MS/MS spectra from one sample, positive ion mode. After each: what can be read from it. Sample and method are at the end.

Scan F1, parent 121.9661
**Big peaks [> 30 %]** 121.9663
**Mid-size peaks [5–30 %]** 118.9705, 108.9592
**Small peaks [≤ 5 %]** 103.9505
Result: Reads as inorganic or metal-containing ion. A better scan would help confirm this. Retention 597 s.

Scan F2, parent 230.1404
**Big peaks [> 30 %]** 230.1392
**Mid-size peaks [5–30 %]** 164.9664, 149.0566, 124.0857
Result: Best ion formula, uncertain: C12H16N5+. Another ion of the same compound would help confirm this. Retention 599 s.

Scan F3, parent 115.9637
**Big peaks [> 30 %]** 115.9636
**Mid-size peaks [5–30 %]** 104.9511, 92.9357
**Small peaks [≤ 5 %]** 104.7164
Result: Reads as inorganic or metal-containing ion. A better scan would help confirm this. Retention 599 s.

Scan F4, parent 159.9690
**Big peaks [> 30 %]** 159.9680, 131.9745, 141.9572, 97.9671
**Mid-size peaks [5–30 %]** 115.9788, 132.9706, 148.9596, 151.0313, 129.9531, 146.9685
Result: Reads as inorganic or metal-containing ion. Retention 600 s.

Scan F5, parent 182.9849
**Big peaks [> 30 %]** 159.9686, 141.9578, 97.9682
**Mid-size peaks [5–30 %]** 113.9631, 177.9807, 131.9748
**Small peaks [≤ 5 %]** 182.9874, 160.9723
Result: Reads as inorganic or metal-containing ion. Retention 600 s.

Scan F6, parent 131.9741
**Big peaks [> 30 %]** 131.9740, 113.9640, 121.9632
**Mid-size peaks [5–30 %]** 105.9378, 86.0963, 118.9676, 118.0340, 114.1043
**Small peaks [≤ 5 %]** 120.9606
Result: Likely iron adduct ion: FeC2H6NO2+. A better scan would help confirm this. Retention 600 s.

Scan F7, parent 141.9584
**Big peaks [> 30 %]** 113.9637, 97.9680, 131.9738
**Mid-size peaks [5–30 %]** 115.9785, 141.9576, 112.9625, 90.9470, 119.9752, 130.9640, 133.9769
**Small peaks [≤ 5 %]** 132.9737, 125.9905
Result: Reads as inorganic or metal-containing ion. Retention 600 s.

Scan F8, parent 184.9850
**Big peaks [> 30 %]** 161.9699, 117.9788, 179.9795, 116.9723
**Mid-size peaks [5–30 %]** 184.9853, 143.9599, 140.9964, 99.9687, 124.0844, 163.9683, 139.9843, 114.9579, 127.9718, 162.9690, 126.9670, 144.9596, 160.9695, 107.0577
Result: Reads as inorganic or metal-containing ion. Retention 598 s.

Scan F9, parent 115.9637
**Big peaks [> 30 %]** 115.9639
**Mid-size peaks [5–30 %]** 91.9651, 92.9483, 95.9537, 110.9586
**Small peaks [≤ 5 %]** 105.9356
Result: Reads as inorganic or metal-containing ion. Retention 598 s.

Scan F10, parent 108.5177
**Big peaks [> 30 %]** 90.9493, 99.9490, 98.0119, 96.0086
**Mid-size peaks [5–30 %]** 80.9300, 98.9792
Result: Reads as inorganic or metal-containing ion. A better scan would help confirm this. Retention 600 s.

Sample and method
Organism: Homo sapiens
Mass spectrometer: maXis
Preparation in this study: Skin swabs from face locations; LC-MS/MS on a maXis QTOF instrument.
Time: day 1, 24 hours after first use
Treatment: Colgate facial cleanser
Material: facial skin swab
Dataset: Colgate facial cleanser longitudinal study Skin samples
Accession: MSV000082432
